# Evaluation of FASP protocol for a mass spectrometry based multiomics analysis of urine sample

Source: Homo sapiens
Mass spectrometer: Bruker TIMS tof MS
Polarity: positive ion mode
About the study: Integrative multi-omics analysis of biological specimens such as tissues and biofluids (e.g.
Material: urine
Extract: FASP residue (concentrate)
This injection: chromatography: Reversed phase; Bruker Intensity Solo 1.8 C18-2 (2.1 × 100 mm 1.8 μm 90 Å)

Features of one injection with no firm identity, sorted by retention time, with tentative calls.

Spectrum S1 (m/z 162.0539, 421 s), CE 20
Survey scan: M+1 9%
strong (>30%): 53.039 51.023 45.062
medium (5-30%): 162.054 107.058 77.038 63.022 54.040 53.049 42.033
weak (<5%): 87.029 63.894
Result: Ion formula probably C9H8NO2+.
Annotated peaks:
  162.054 C9H8NO2+ precursor
  77.038 C6H5+
  63.022 C5H3+
  53.039 C4H5+
  51.023 C4H3+
  42.033 C2H4N+

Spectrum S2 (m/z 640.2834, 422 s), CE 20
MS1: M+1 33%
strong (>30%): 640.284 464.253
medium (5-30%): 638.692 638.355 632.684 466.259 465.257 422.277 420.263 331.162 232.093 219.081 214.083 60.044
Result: Neutral losses: C6H8O6 to 464.253. Low-mass fragments fit 60.044 C2H6NO+. No formula scored well. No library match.

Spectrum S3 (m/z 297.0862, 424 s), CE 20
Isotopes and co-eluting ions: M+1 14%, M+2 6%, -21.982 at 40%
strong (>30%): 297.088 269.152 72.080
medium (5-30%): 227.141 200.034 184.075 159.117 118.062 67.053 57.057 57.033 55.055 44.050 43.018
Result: Low-mass fragments fit 72.080 C4H10N+, 57.033 C3H5O+, 44.050 C2H6N+, 43.018 C2H3O+. No formula scored well. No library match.

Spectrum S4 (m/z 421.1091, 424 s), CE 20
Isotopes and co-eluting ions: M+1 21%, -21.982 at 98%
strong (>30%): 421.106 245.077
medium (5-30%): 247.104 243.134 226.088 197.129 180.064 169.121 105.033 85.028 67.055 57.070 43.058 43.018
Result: Ion C18H22NaO10+, likely [M+Na]+ of C18H22O10; structure open. Another ion of the same compound would help confirm this.
Annotated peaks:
  421.106 C18H22NaO10+ precursor
  245.077 C12H14NaO4+
  243.134 C14H20NaO2+
  169.121 C10H17O2+
  105.033 C7H5O+
  85.028 C4H5O2+
  57.070 C4H9+
  43.018 C2H3O+

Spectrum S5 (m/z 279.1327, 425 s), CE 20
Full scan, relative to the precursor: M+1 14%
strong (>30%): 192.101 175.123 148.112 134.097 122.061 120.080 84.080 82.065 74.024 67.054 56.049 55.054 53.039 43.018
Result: Low-mass fragments fit 148.112 C10H14N+, 120.080 C8H10N+, 84.080 C5H10N+, 82.065 C5H8N+, 74.024 C2H4NO2+, 67.054 C5H7+, 56.049 C3H6N+, 55.054 C4H7+, 53.039 C4H5+, 43.018 C2H3O+. Often a marker: 120.080 (phenylalanine immonium), 84.080 (lysine or pipecolate immonium); isomers are possible. No formula scored well. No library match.

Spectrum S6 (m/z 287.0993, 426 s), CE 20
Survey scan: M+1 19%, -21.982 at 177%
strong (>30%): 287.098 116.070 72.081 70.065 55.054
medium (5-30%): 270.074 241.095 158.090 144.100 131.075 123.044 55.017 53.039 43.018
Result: Ion formula probably C13H16N2NaO4+. Another ion of the same compound would help confirm this.
Annotated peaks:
  287.098 C13H16N2NaO4+ precursor
  123.044 C7H7O2+
  116.070 C5H10NO2+
  72.081 C4H10N+
  70.065 C4H8N+
  55.054 C4H7+
  55.017 C3H3O+
  53.039 C4H5+
  43.018 C2H3O+

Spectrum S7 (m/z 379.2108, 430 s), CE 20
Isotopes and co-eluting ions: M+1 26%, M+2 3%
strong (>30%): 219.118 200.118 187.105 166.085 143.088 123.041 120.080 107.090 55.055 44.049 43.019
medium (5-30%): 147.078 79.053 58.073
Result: Low-mass fragments fit 120.080 C8H10N+, 79.053 C6H7+, 44.049 C2H6N+. Often a marker: 120.080 (phenylalanine immonium); isomers are possible. No formula scored well. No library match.

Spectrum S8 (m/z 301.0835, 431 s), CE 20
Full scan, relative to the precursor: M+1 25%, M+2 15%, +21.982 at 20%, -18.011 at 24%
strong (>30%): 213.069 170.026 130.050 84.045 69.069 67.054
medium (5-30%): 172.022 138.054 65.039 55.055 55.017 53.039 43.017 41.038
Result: Ion formula probably C12H17N2O5S+. A better scan would help confirm this.
Annotated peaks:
  213.069 C9H13N2O2S+
  170.026 C7H8NO2S+
  138.054 C7H8NO2+
  130.050 C5H8NO3+
  84.045 C4H6NO+
  69.069 C5H9+
  67.054 C5H7+
  65.039 C5H5+
  55.055 C4H7+
  55.017 C3H3O+
  53.039 C4H5+
  43.017 C2H3O+
  41.038 C3H5+

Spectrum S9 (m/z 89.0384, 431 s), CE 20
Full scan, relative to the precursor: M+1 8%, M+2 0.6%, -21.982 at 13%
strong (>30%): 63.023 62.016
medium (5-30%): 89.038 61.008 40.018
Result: Ion formula probably C7H5+.
Annotated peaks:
  89.038 C7H5+ precursor
  63.023 C5H3+

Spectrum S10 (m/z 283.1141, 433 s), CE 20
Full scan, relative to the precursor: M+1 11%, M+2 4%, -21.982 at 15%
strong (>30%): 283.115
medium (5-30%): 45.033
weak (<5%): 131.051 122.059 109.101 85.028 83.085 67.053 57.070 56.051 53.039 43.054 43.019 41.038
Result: Ion formula probably C12H20NaO6+.
Annotated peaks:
  283.115 C12H20NaO6+ precursor
  109.101 C8H13+
  85.028 C4H5O2+
  83.085 C6H11+
  67.053 C5H7+
  57.070 C4H9+
  53.039 C4H5+
  45.033 C2H5O+
  43.054 C3H7+
  43.019 C2H3O+
  41.038 C3H5+

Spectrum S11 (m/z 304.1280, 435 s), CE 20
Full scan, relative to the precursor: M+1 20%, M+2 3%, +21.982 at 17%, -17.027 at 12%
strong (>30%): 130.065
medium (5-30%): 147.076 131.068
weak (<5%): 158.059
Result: [M+H]+ of C15H17N3O4, probably indol-3-ylacetylglutamine, NC(=O)CCC(NC(=O)Cc1c[nH]c2ccccc12)C(=O)O.
Annotated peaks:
  158.059 C10H8NO+ (*C(=O)Cc1c[nH]c2ccccc12)
  147.076 C5H11N2O3+ (*NC(CCC(N)=O)C(=O)O)
  130.065 C9H8N+ indolylmethyl (quinolinium)
Structure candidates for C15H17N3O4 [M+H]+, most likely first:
  indol-3-ylacetylglutamine, NC(=O)CCC(NC(=O)Cc1c[nH]c2ccccc12)C(=O)O, p=71%
  none of these, p=29%

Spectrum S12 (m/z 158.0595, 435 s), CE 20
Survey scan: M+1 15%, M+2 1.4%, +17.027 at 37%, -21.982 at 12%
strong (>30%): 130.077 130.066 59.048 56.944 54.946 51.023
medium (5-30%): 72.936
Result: Low-mass fragments fit 51.023 C4H3+. No formula scored well. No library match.

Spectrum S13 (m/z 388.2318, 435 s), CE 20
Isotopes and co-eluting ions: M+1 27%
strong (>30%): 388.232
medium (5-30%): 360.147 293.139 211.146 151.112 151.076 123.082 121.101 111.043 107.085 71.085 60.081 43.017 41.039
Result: Low-mass fragments fit 121.101 C9H13+, 107.085 C8H11+, 71.085 C5H11+, 60.081 C3H10N+, 43.017 C2H3O+, 41.039 C3H5+. No formula scored well. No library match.

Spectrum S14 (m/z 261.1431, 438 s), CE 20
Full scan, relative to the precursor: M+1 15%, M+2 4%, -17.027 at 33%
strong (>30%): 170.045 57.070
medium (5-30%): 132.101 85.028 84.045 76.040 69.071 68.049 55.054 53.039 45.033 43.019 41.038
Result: [M+H]+ of C11H20N2O5; best candidate, uncertain: 5-amino-2-[(2-butoxyacetyl)amino]-5-oxopentanoic acid, CCCCOCC(=O)NC(CCC(N)=O)C(=O)O.
Annotated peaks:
  132.101 C6H14NO2+
  85.028 C4H5O2+
  84.045 C4H6NO+
  76.040 C2H6NO2+
  68.049 C4H6N+
  57.070 C4H9+
  55.054 C4H7+
  53.039 C4H5+
  45.033 C2H5O+
  41.038 C3H5+
Structure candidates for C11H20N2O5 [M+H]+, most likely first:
  5-amino-2-[(2-butoxyacetyl)amino]-5-oxopentanoic acid, CCCCOCC(=O)NC(CCC(N)=O)C(=O)O, p=61%
  none of these, p=39%

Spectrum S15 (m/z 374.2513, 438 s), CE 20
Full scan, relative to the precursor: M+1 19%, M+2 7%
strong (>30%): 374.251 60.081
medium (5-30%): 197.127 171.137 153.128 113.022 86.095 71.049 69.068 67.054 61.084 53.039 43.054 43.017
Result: Low-mass fragments fit 113.022 C5H5O3+, 71.049 C4H7O+, 67.054 C5H7+, 60.081 C3H10N+, 53.039 C4H5+, 43.054 C3H7+. Tentative formulas, best first: C19H36NO6+ (40% of fragment height). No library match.

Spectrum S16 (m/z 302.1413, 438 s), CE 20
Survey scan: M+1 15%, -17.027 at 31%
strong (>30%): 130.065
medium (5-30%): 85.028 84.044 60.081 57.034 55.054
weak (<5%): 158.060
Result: Low-mass fragments fit 130.065 C9H8N+, 85.028 C4H5O2+, 84.044 C4H6NO+, 60.081 C3H10N+, 57.034 C3H5O+, 55.054 C4H7+. Often a marker: 130.065 (indole methylene), 85.028 (the acylcarnitine marker); isomers are possible. Tentative formulas, best first: C14H24NO4S+ (77% of fragment height). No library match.

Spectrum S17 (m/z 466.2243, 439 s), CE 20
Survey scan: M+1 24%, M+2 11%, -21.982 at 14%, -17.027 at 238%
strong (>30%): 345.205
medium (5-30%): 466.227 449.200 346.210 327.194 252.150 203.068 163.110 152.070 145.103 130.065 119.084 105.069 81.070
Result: Low-mass fragments fit 152.070 C8H10NO2+, 130.065 C9H8N+, 119.084 C9H11+, 105.069 C8H9+. No formula scored well. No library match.

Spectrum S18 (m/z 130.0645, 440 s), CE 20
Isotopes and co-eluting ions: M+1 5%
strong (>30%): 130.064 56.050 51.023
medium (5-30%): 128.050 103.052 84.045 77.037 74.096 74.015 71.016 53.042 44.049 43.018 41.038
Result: Ion formula C9H8N+; adduct and structure open. A better scan would help confirm this.

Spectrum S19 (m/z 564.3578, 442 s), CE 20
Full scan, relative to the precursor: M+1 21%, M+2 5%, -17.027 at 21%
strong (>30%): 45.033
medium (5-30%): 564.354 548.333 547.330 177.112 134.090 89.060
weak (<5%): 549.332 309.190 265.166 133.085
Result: [M+NH4]+ of C24H50O13; best candidate, uncertain: dodecaethylene glycol, OCCOCCOCCOCCOCCOCCOCCOCCOCCOCCOCCOCCO.
Annotated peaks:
  564.354 C24H54NO13+ precursor
  547.330 C24H51O13+
  309.190 C14H29O7+
  177.112 C8H17O4+
  133.085 C6H13O3+
  89.060 C4H9O2+
  45.033 C2H5O+
Structure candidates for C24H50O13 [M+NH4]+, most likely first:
  dodecaethylene glycol, OCCOCCOCCOCCOCCOCCOCCOCCOCCOCCOCCOCCO, p=60%
  none of these, p=40%

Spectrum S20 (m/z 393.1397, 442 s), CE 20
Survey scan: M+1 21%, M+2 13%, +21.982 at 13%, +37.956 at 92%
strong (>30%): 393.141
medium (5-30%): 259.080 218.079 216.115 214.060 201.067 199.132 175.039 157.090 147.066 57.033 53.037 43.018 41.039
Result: Low-mass fragments fit 57.033 C3H5O+. No formula scored well. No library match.

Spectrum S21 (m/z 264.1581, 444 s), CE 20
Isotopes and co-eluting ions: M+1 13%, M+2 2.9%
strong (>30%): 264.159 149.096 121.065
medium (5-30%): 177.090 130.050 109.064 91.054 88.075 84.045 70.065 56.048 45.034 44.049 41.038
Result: Tentatively 1-(4-methoxyphenyl)-2-methyl-2-morpholin-4-ylpropan-1-one, COc1ccc(C(=O)C(C)(C)N2CCOCC2)cc1 or a related isomer (C15H21NO3, [M+H]+).
Annotated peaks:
  264.159 C15H22NO3+ precursor
  177.090 C11H13O2+
  149.096 C10H13O+
  130.050 C5H8NO3+
  121.065 C8H9O+
  109.064 C7H9O+
  91.054 C7H7+
  88.075 C4H10NO+
  84.045 C4H6NO+
  70.065 C4H8N+
  56.048 C3H6N+
  45.034 C2H5O+
  44.049 C2H6N+
  41.038 C3H5+
Structure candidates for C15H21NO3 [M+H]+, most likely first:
  1-(4-methoxyphenyl)-2-methyl-2-morpholin-4-ylpropan-1-one, COc1ccc(C(=O)C(C)(C)N2CCOCC2)cc1, p=40%
  1-(3-methoxyphenyl)-2-methyl-2-morpholin-4-ylpropan-1-one, COc1cccc(C(=O)C(C)(C)N2CCOCC2)c1, p=3%
  none of these, p=57%

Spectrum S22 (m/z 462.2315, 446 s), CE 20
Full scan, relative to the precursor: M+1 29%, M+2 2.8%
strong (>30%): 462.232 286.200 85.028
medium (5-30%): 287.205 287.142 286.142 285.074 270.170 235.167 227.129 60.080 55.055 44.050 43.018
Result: Ion formula probably C21H36NO10+. A better scan would help confirm this.
Annotated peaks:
  462.232 C21H36NO10+ precursor
  286.200 C15H28NO4+
  270.170 C14H24NO4+
  227.129 C15H17NO+•
  85.028 C4H5O2+
  60.080 C3H10N+
  55.055 C4H7+
  43.018 C2H3O+

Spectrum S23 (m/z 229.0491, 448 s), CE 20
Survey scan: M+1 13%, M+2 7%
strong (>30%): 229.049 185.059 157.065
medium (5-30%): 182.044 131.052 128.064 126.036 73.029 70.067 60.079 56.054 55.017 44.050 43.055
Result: Neutral losses: CO2 to 185.059. Low-mass fragments fit 73.029 C3H5O2+, 44.050 C2H6N+, 43.055 C3H7+. No formula scored well. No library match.

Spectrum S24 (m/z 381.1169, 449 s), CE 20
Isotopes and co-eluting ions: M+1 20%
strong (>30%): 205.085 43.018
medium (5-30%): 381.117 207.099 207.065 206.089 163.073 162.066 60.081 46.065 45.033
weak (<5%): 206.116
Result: Neutral losses: C6H8O6 to 205.085. Low-mass fragments fit 60.081 C3H10N+, 46.065 C2H8N+, 45.033 C2H5O+, 43.018 C2H3O+. No formula scored well. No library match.

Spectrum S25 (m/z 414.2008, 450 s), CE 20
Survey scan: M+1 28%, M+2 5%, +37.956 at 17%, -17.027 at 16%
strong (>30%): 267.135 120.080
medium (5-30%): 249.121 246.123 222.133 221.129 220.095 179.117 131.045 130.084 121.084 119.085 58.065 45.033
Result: Low-mass fragments fit 120.080 C8H10N+, 119.085 C9H11+, 58.065 C3H8N+, 45.033 C2H5O+. Often a marker: 120.080 (phenylalanine immonium); isomers are possible. No formula scored well. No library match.

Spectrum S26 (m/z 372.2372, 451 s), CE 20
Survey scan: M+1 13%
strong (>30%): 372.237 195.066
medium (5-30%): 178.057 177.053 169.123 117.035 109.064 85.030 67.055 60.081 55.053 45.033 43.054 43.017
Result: Low-mass fragments fit 60.081 C3H10N+, 45.033 C2H5O+, 43.054 C3H7+. No formula scored well. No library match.

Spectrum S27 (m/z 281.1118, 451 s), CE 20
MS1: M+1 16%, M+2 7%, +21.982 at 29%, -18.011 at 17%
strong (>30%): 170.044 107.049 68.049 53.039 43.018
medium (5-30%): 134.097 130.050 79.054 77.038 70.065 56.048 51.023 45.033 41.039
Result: Ion formula probably C13H17N2O5+.
Annotated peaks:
  170.044 C7H8NO4+
  130.050 C5H8NO3+
  107.049 C7H7O+
  79.054 C6H7+
  77.038 C6H5+
  70.065 C4H8N+
  68.049 C4H6N+
  53.039 C4H5+
  51.023 C4H3+
  45.033 C2H5O+
  43.018 C2H3O+
  41.039 C3H5+

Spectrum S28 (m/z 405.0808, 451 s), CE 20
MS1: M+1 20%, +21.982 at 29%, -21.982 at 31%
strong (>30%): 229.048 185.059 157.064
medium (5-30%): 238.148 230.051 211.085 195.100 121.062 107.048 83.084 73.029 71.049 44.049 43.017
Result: Ion C19H17O10+, likely [M+H]+ of C19H16O10; structure open. A better scan would help confirm this.
Annotated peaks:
  229.048 C13H9O4+
  185.059 C12H9O2+
  157.064 C11H9O+
  71.049 C4H7O+
  43.017 C2H3O+
Structure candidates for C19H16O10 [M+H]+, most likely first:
  O=C(O)C1OC(Oc2ccc3c(c2)oc(=O)c2cc(O)ccc23)C(O)C(O)C1O, p=9%
  O=C(O)C1OC(Oc2ccc3c(c2)oc(=O)c2ccc(O)cc23)C(O)C(O)C1O, p=7%
  O=C(O)C1OC(Oc2ccc3c(=O)oc4cc(O)ccc4c3c2)C(O)C(O)C1O, p=7%
  urolithin A 8-O-glucuronide, O=C(O)C1OC(Oc2ccc3c(c2)c(=O)oc2cc(O)ccc23)C(O)C(O)C1O, p=4%
  none of these, p=73%

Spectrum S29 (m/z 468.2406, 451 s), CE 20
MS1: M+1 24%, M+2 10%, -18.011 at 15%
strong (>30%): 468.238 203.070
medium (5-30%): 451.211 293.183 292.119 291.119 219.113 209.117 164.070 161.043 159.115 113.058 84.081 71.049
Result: Low-mass fragments fit 71.049 C4H7O+. No formula scored well. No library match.
